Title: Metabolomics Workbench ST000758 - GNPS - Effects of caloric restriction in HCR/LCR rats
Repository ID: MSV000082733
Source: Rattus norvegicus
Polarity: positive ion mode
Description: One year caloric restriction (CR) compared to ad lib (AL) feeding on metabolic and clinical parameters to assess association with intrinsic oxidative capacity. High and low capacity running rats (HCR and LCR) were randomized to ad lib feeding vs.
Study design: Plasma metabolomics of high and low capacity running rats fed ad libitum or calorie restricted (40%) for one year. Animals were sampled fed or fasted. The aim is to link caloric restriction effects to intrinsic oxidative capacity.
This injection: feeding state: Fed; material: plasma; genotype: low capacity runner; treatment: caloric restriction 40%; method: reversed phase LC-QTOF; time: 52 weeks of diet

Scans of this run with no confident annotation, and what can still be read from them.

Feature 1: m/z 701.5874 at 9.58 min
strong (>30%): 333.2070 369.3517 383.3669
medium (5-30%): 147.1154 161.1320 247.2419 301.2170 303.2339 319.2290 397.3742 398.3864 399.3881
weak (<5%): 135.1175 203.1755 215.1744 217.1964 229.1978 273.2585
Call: Best ion formula, uncertain: C48H77O3+. This ion alone may not settle the call. Confidence 0.61.

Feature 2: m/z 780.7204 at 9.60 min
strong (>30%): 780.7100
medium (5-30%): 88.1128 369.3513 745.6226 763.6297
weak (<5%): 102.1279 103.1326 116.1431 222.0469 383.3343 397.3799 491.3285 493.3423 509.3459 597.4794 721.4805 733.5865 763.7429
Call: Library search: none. No formula scored well. Small ions: 116.1431 C7H18N+, 102.1279 C6H16N+, 88.1128 C5H14N+.

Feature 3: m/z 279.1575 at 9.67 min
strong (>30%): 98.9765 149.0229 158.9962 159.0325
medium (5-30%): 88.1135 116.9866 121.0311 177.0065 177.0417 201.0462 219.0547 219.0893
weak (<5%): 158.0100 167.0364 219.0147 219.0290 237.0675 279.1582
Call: Likely calcium adduct ion: CaC10H27N2O4+. Confidence 0.73.

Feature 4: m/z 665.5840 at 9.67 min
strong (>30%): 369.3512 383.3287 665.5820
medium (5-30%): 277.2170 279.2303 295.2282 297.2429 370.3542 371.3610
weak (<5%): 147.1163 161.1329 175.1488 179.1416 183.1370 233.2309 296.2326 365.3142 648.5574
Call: Likely the lipid CE 18:2;O (C45H76O3, [M+H]+). Confidence 0.73.

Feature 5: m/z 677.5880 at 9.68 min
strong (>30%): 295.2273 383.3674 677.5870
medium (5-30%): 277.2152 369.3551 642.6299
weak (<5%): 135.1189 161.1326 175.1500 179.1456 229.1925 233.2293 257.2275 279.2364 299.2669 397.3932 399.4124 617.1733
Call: Best ion formula, uncertain: C46H77O3+. A better scan would help confirm this. Confidence 0.77.

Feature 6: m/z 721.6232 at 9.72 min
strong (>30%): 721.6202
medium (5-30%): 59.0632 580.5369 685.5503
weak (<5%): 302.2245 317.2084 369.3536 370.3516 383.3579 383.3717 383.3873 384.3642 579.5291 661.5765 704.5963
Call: Composition C47H81N2O3+; not identified further. This ion alone may not settle the call.

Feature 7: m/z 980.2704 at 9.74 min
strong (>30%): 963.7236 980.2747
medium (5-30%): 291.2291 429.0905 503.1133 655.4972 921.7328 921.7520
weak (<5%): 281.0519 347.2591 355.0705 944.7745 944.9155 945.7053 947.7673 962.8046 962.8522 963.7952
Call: Likely siloxane background ion. A better scan would help confirm this. Confidence 0.92.

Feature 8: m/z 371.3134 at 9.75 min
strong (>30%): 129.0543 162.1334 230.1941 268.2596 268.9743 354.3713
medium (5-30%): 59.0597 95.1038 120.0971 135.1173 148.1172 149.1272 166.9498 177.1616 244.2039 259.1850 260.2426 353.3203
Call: Composition C22H43O4+; not identified further. A better scan would help confirm this.

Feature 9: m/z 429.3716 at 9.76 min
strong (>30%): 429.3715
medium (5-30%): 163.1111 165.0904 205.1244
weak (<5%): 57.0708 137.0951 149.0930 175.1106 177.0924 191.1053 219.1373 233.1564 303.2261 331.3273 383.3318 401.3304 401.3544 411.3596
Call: Composition C29H49O2+; not identified further. A better scan would help confirm this. Confidence 0.94.

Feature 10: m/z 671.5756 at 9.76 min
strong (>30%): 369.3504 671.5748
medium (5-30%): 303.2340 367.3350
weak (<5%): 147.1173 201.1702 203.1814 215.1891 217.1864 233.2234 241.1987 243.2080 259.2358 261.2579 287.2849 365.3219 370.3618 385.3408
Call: Tentatively the lipid CE 20:5 (C47H74O2, [M+H]+). Confidence 0.65.

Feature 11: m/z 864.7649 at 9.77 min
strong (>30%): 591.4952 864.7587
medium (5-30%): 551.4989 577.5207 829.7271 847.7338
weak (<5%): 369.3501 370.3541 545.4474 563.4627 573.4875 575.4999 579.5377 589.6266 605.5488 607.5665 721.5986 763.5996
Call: Best ion formula, uncertain: C53H102NO7+.

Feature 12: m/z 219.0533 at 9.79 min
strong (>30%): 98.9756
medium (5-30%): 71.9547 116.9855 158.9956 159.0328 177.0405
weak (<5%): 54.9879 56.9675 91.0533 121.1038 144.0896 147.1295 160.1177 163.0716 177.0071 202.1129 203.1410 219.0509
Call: Likely metal adduct ion. Confidence 0.60.

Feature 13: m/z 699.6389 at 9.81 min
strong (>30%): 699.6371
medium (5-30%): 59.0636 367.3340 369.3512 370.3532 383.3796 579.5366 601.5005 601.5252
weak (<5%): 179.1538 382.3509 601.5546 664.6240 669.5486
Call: Best ion formula, uncertain: C45H83N2O3+. This ion alone may not settle the call. Confidence 0.70.

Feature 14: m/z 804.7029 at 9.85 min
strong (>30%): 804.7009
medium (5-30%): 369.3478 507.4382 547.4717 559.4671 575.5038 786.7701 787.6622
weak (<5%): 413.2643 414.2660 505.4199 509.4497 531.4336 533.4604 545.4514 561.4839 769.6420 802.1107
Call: Composition C50H94NO6+; not identified further. A better scan would help confirm this.

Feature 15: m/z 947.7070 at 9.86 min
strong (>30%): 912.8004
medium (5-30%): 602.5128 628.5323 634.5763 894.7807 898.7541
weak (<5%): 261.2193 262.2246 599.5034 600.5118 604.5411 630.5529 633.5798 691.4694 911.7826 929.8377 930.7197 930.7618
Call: Best ion formula, uncertain: C61H96NaO6+. This ion alone may not settle the call.

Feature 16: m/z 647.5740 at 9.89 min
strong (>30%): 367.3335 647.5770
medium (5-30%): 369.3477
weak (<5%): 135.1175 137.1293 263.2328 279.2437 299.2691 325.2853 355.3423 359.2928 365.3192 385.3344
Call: Likely formula C45H74O2 ([M+H]+, ion C45H75O2+). A better scan would help confirm this. Confidence 0.74.

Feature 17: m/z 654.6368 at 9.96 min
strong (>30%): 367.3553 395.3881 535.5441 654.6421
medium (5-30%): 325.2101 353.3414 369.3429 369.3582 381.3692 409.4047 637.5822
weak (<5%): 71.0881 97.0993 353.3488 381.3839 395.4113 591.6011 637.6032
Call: Best ion formula, uncertain: C41H84NO4+. A better scan would help confirm this. Confidence 0.72.

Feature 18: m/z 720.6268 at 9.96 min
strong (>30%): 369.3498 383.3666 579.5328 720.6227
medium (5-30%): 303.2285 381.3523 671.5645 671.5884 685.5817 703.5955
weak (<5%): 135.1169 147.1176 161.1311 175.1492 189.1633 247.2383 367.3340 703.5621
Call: Likely formula C48H78O3 ([M+NH4]+, ion C48H82NO3+). Likely class: Steroids and steroid derivatives. A better scan would help confirm this. Confidence 0.83.

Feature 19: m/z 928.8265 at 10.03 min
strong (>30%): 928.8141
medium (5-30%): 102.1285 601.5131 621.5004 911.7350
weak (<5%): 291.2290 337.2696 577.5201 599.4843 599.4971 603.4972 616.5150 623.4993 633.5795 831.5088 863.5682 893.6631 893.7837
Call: Best ion formula, uncertain: C59H110NO6+.

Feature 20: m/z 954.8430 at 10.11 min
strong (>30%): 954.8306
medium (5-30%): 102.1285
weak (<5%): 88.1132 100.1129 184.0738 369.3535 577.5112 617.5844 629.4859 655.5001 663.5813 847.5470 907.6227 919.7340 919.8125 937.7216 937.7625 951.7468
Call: Best ion formula, uncertain: C61H112NO6+. Confidence 0.52.

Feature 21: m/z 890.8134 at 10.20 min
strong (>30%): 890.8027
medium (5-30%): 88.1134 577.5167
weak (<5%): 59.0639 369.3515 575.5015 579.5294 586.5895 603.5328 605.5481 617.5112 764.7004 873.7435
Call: Composition C56H108NO6+; not identified further. Likely class: Glycerolipids. A better scan would help confirm this. Confidence 0.91.

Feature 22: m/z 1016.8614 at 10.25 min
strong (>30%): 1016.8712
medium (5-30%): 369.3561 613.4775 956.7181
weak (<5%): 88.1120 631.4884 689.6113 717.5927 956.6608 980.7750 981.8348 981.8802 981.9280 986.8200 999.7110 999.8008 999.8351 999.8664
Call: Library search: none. No formula scored well. Losses from the precursor: NH3 to 999.8351. Small ions: 88.1120 C5H14N+.

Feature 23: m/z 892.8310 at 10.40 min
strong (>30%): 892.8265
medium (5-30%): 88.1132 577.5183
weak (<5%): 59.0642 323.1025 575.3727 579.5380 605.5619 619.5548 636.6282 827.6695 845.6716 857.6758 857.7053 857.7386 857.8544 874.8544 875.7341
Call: Best ion formula, uncertain: C56H110NO6+. Likely class: Glycerolipids. A better scan would help confirm this. Confidence 0.90.

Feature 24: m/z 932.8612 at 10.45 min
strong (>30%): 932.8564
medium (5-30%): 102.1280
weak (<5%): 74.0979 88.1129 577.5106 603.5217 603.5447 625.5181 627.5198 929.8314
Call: Best ion formula, uncertain: C59H114NO6+. Confidence 0.80.

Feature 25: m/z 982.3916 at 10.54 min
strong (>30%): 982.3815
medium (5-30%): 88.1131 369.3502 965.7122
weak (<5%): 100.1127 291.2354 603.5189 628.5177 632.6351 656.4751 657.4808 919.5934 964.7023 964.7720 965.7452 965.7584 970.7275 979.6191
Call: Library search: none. No formula scored well. Small ions: 100.1127 C6H14N+, 88.1131 C5H14N+.
